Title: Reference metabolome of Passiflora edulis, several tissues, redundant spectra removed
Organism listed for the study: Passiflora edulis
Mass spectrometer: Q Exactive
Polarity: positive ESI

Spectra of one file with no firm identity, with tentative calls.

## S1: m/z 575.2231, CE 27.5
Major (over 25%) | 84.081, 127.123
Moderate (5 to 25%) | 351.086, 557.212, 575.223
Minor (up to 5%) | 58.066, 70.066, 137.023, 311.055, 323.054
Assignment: Small ions: 127.123 C7H15N2+, 84.081 C5H10N+.

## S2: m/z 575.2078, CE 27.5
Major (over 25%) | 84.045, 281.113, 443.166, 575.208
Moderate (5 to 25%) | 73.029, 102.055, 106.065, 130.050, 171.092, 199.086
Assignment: Precursor loses C5H8O4 to 443.166. Small ions: 171.092 C11H11N2+, 130.050 C5H8NO3+, 106.065 C7H8N+, 102.055 C4H8NO2+, 84.045 C4H6NO+.

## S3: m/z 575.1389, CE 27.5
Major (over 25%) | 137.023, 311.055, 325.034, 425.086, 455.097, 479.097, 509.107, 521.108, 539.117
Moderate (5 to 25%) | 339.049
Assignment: Likely formula C27H26O14 ([M+H]+, ion C27H27O14+).
Assigned peaks: m/z 521.108 C27H21O11+ (loss of 3 H2O); m/z 479.097 C25H19O10+ (loss of C2H8O4); m/z 425.086 C22H17O9+; m/z 325.034 C17H9O7+; m/z 137.023 C7H5O3+

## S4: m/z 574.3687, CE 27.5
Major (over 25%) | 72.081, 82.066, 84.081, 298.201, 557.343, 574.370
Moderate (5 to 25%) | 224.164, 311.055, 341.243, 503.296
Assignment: Precursor loses NH3 to 557.343. Small ions: 84.081 C5H10N+, 82.066 C5H8N+.

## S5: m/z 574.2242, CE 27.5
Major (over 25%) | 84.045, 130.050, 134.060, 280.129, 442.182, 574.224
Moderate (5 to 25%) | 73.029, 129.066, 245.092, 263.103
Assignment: Small ions: 134.060 C8H8NO+, 130.050 C5H8NO3+, 129.066 C5H9N2O2+, 84.045 C4H6NO+. Ranked ion formulas (unconfirmed): C24H36N3O13+ 0.09.

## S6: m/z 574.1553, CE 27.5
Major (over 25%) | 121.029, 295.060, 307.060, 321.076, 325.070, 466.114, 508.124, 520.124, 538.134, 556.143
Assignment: Likely formula C27H27NO13 ([M+H]+, ion C27H28NO13+).
Assigned peaks: m/z 538.134 C27H24NO11+ (loss of 2 H2O); m/z 520.124 C27H22NO10+ (loss of 3 H2O); m/z 508.124 C26H22NO10+ (loss of CH6O3); m/z 466.114 C24H20NO9+; m/z 321.076 C19H13O5+; m/z 307.060 C18H11O5+; m/z 295.060 C17H11O5+; m/z 121.029 C7H5O2+

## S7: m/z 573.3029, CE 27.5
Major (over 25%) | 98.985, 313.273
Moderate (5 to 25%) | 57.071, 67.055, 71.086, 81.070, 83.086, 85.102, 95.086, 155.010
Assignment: Composition C25H50O12P+; not identified further. Likely class: Glycerophospholipids.
Assigned peaks: m/z 155.010 C3H8O5P+; m/z 98.985 H4O4P+; m/z 95.086 C7H11+; m/z 85.102 C6H13+; m/z 83.086 C6H11+; m/z 81.070 C6H9+; m/z 71.086 C5H11+; m/z 67.055 C5H7+; m/z 57.071 C4H9+

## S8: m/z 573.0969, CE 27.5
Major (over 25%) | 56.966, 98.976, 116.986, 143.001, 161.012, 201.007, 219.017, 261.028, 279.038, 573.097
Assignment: Not annotated.

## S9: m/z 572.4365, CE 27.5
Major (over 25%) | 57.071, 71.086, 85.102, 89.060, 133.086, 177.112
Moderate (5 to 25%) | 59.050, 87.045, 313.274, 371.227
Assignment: Tentatively CCCCCCCCCCOCCOCCOCCOCCOCCOCCOCCOCCOCCO or a related isomer (C28H58O10, [M+NH4]+). Likely class: Organooxygen compounds.
Ranked candidates for C28H58O10 [M+NH4]+: CCCCCCCCCCOCCOCCOCCOCCOCCOCCOCCOCCOCCO: 0.51; CC(C)CCCCCCCOCCOCCOCCOCCOCCOCCOCCOCCOCCO: 0.04; none of these: 0.45
Assigned peaks: m/z 313.274 C19H37O3+; m/z 177.112 C8H17O4+; m/z 133.086 C6H13O3+; m/z 89.060 C4H9O2+; m/z 87.045 C4H7O2+; m/z 85.102 C6H13+; m/z 71.086 C5H11+; m/z 59.050 C3H7O+; m/z 57.071 C4H9+

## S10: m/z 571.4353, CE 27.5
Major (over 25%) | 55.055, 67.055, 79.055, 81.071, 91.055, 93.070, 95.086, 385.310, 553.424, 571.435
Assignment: Composition C36H59O5+; not identified further.
Assigned peaks: m/z 571.435 C36H59O5+ (precursor); m/z 95.086 C7H11+; m/z 93.070 C7H9+; m/z 91.055 C7H7+; m/z 81.071 C6H9+; m/z 79.055 C6H7+; m/z 67.055 C5H7+; m/z 55.055 C4H7+

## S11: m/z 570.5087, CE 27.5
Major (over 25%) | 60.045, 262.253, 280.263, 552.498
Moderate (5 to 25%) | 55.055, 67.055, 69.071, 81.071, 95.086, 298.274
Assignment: Likely formula C34H67NO5 ([M+H]+, ion C34H68NO5+).
Assigned peaks: m/z 552.498 C34H66NO4+ (loss of H2O); m/z 298.274 C18H36NO2+; m/z 280.263 C18H34NO+; m/z 262.253 C18H32N+; m/z 95.086 C7H11+; m/z 81.071 C6H9+; m/z 69.071 C5H9+; m/z 67.055 C5H7+; m/z 60.045 C2H6NO+; m/z 55.055 C4H7+

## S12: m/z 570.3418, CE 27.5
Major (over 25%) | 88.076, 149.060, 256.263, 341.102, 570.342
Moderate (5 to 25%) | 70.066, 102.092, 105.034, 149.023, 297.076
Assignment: Ranked ion formulas (unconfirmed): C33H48NO7+ 0.80. Assuming C33H48NO7+: main product ions: 341.102 C19H17O6+, 297.076 C17H13O5+, 256.263 C16H34NO+, 149.060 C9H9O2+, 149.023 C8H5O3+, 105.034 C7H5O+, 102.092 C5H12NO+, 88.076 C4H10NO+, 70.066 C4H8N+.

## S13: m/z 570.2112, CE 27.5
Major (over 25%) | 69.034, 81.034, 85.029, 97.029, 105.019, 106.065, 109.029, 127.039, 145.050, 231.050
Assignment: Small ions: 145.050 C6H9O4+, 127.039 C6H7O3+, 109.029 C6H5O2+, 106.065 C7H8N+, 105.019 C3H5O4+, 97.029 C5H5O2+, 85.029 C4H5O2+, 81.034 C5H5O+. Ranked ion formulas (unconfirmed): C25H36N3O10S+ 0.22.

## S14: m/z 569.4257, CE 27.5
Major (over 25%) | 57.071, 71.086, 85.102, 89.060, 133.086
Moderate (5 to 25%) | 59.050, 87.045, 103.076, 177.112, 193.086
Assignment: Tentatively CCCCCCCCCCCOCCOCCOCCOCCOCCOCCOCCOCCOCCO or a related isomer (C29H60O10, [M+H]+).
Ranked candidates for C29H60O10 [M+H]+: CCCCCCCCCCCOCCOCCOCCOCCOCCOCCOCCOCCOCCO: 0.51; none of these: 0.49
Assigned peaks: m/z 193.086 C11H13O3+; m/z 177.112 C8H17O4+; m/z 133.086 C6H13O3+; m/z 103.076 C5H11O2+; m/z 89.060 C4H9O2+; m/z 87.045 C4H7O2+; m/z 85.102 C6H13+; m/z 71.086 C5H11+; m/z 59.050 C3H7O+; m/z 57.071 C4H9+

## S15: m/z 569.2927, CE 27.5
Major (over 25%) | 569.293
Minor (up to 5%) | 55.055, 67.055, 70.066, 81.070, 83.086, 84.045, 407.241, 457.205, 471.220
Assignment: Precursor loses C6H10O5 to 407.241. Small ions: 84.045 C4H6NO+, 83.086 C6H11+, 81.070 C6H9+.

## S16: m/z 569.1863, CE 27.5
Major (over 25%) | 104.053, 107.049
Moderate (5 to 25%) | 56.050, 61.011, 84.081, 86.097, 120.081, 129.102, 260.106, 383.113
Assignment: Small ions: 129.102 C6H13N2O+, 120.081 C8H10N+, 107.049 C7H7O+, 86.097 C5H12N+, 84.081 C5H10N+.

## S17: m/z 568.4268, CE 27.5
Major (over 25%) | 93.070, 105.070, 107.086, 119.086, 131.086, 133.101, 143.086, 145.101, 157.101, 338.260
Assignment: Small ions: 157.101 C12H13+, 145.101 C11H13+, 143.086 C11H11+, 133.101 C10H13+, 131.086 C10H11+, 119.086 C9H11+, 107.086 C8H11+, 105.070 C8H9+, 93.070 C7H9+. Ranked ion formulas (unconfirmed): C36H59NO2P+ 0.10.

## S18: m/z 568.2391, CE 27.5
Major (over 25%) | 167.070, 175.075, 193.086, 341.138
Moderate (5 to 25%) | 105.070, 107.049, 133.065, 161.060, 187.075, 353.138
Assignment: Tentatively COc1cc(C2Oc3c(OC)cc(C=CCO)cc3C2COC2OC(CO)C(O)C(O)C2O)cc(OC)c1O or a related isomer (C27H34O12, [M+NH4]+). Likely class: 2-arylbenzofuran flavonoids.
Assigned peaks: m/z 341.138 C20H21O5+; m/z 193.086 C11H13O3+; m/z 187.075 C12H11O2+; m/z 175.075 C11H11O2+; m/z 167.070 C9H11O3+; m/z 161.060 C10H9O2+; m/z 133.065 C9H9O+; m/z 107.049 C7H7O+; m/z 105.070 C8H9+

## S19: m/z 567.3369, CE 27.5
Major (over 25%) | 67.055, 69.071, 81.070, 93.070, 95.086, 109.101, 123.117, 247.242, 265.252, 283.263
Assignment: Small ions: 123.117 C9H15+, 109.101 C8H13+, 95.086 C7H11+, 93.070 C7H9+, 81.070 C6H9+.

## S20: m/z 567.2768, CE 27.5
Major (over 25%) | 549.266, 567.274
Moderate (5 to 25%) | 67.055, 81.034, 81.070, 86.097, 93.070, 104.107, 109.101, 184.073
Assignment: Small ions: 109.101 C8H13+, 104.107 C5H14NO+, 93.070 C7H9+, 86.097 C5H12N+, 81.070 C6H9+, 81.034 C5H5O+.

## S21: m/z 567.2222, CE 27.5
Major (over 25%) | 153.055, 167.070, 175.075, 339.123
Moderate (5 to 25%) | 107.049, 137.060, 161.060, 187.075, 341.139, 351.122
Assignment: Tentative composition C31H35O10+.
Assigned peaks: m/z 341.139 C20H21O5+; m/z 339.123 C20H19O5+; m/z 187.075 C12H11O2+; m/z 175.075 C11H11O2+; m/z 167.070 C9H11O3+; m/z 161.060 C10H9O2+; m/z 153.055 C8H9O3+; m/z 137.060 C8H9O2+; m/z 107.049 C7H7O+

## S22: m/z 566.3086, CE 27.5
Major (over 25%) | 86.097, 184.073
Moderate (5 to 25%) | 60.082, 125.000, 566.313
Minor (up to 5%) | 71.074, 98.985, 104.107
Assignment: Small ions: 86.097 C5H12N+. Ranked ion formulas (unconfirmed): C26H49NO10P+ 0.46; C31H45NNaO7+ 0.34.

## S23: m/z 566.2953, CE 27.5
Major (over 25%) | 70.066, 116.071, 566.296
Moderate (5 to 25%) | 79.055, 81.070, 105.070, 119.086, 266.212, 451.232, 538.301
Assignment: Precursor loses CO to 538.301. Small ions: 119.086 C9H11+, 116.071 C5H10NO2+, 105.070 C8H9+, 81.070 C6H9+, 79.055 C6H7+.

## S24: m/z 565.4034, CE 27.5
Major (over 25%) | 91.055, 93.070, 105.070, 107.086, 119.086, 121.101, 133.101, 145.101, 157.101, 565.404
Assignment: Tentatively CC(C#CC1=C(C)CC(O)CC1(C)C)=CC=CC(C)=CC=CC=C(C)C=CC=C(C)C#CC1C(C)=CC(O)CC1(C)C or a related isomer (C40H52O2, [M+H]+). Likely class: Prenol lipids.
Ranked candidates: violaxanthin, CC(C=CC=C(C)C=CC12OC1(C)CC(O)CC2(C)C)=CC=CC=C(C)C=CC=C(C)C=CC12OC1(C)CC(O)CC2(C)C as [M+H-2H2O]+: 0.05; CC(C#CC1=C(C)CC(O)CC1(C)C)=CC=CC(C)=CC=CC=C(C)C=CC=C(C)C#CC1C(C)=CC(O)CC1(C)C as [M+H]+: 0.05; none of these: 0.90
Assigned peaks: m/z 565.404 C40H53O2+ (precursor); m/z 157.101 C12H13+; m/z 145.101 C11H13+; m/z 133.101 C10H13+; m/z 121.101 C9H13+; m/z 119.086 C9H11+; m/z 107.086 C8H11+; m/z 105.070 C8H9+; m/z 93.070 C7H9+; m/z 91.055 C7H7+

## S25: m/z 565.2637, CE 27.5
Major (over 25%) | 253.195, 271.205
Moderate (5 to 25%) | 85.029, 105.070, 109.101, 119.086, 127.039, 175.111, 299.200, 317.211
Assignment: Likely formula C29H40O11 ([M+H]+, ion C29H41O11+).
Ranked candidates for C29H40O11 [M+H]+: C=C1C(=O)C23CCC4C(C)(C(=O)OC5OC(COC(=O)CC(=O)O)C(O)C(O)C5O)CCCC4(C)C2CCC1C3 (in silico): 0.13; none of these: 0.87
Assigned peaks: m/z 317.211 C20H29O3+; m/z 271.205 C19H27O+; m/z 253.195 C19H25+; m/z 175.111 C12H15O+; m/z 127.039 C6H7O3+; m/z 119.086 C9H11+; m/z 109.101 C8H13+; m/z 105.070 C8H9+; m/z 85.029 C4H5O2+

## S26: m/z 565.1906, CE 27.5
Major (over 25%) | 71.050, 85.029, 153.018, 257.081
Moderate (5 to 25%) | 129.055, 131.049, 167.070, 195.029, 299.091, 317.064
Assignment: Tentatively CC1OC(OCC2OC(Oc3cc(O)c4c(c3)OC(c3ccccc3)CC4=O)C(O)C(O)C2O)C(O)C(O)C1O or a related isomer (C27H32O13, [M+H]+).
Ranked candidates for C27H32O13 [M+H]+: CC1OC(OCC2OC(Oc3cc(O)c4c(c3)OC(c3ccccc3)CC4=O)C(O)C(O)C2O)C(O)C(O)C1O: 0.33; Pinocembrin 7-rhamnosylglucoside, CC1OC(OC2C(Oc3cc(O)c4c(c3)OC(c3ccccc3)CC4=O)OC(CO)C(O)C2O)C(O)C(O)C1O: 0.11; none of these: 0.56
Assigned peaks: m/z 299.091 C17H15O5+; m/z 257.081 C15H13O4+; m/z 195.029 C9H7O5+; m/z 167.070 C9H11O3+; m/z 153.018 C7H5O4+; m/z 131.049 C9H7O+; m/z 129.055 C6H9O3+; m/z 85.029 C4H5O2+; m/z 71.050 C4H7O+

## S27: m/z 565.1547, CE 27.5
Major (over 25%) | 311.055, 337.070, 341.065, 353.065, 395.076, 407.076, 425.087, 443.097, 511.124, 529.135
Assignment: Likely formula C26H28O14 ([M+H]+, ion C26H29O14+).
Ranked candidates for C26H28O14 [M+H]+: CC1OC(c2c(O)c(C3OCC(O)C(O)C3O)c3oc(-c4ccc(O)c(O)c4)cc(=O)c3c2O)C(O)C(O)C1O: 0.26; CC1OC(c2c(O)c(C3OCC(O)C(O)C3O)c(O)c3c(=O)cc(-c4ccc(O)c(O)c4)oc23)C(O)C(O)C1O: 0.12; none of these: 0.62
Assigned peaks: m/z 529.135 C26H25O12+ (loss of 2 H2O); m/z 511.124 C26H23O11+ (loss of 3 H2O); m/z 443.097 C22H19O10+; m/z 341.065 C18H13O7+; m/z 337.070 C19H13O6+; m/z 311.055 C17H11O6+

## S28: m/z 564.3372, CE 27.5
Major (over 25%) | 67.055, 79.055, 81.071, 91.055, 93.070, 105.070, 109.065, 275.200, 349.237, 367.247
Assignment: Likely formula C27H46O11 ([M+NH4]+, ion C27H50NO11+).
Assigned peaks: m/z 275.200 C18H27O2+; m/z 109.065 C7H9O+; m/z 105.070 C8H9+; m/z 93.070 C7H9+; m/z 91.055 C7H7+; m/z 81.071 C6H9+; m/z 79.055 C6H7+; m/z 67.055 C5H7+

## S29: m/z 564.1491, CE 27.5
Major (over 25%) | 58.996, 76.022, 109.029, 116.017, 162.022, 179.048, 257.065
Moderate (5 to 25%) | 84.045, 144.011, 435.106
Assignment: Small ions: 109.029 C6H5O2+, 84.045 C4H6NO+.

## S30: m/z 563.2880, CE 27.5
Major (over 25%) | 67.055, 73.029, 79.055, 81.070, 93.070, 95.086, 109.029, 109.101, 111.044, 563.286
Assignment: Small ions: 111.044 C6H7O2+, 109.101 C8H13+, 109.029 C6H5O2+, 95.086 C7H11+, 93.070 C7H9+, 81.070 C6H9+, 79.055 C6H7+.

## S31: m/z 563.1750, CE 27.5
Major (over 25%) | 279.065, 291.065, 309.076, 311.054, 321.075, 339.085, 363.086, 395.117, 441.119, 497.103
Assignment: Composition C27H31O13+; not identified further.

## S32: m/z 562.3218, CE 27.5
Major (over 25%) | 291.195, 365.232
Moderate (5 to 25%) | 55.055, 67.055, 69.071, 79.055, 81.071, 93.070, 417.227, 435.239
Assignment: Likely formula C27H44O11 ([M+NH4]+, ion C27H48NO11+).
Assigned peaks: m/z 435.239 C24H35O7+; m/z 365.232 C21H33O5+; m/z 291.195 C18H27O3+; m/z 93.070 C7H9+; m/z 81.071 C6H9+; m/z 79.055 C6H7+; m/z 69.071 C5H9+; m/z 67.055 C5H7+; m/z 55.055 C4H7+

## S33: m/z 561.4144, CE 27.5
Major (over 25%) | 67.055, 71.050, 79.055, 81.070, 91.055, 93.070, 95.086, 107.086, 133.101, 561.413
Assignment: Tentative composition C34H57O6+.
Assigned peaks: m/z 561.413 C34H57O6+ (precursor); m/z 133.101 C10H13+; m/z 107.086 C8H11+; m/z 95.086 C7H11+; m/z 93.070 C7H9+; m/z 91.055 C7H7+; m/z 81.070 C6H9+; m/z 79.055 C6H7+; m/z 71.050 C4H7O+; m/z 67.055 C5H7+

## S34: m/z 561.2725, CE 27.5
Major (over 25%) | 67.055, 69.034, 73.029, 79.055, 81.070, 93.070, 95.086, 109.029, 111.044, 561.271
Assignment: Tentative composition C27H45O10S+.
Assigned peaks: m/z 561.271 C27H45O10S+ (precursor); m/z 111.044 C6H7O2+; m/z 109.029 C6H5O2+; m/z 95.086 C7H11+; m/z 93.070 C7H9+; m/z 81.070 C6H9+; m/z 79.055 C6H7+; m/z 73.029 C3H5O2+; m/z 69.034 C4H5O+; m/z 67.055 C5H7+
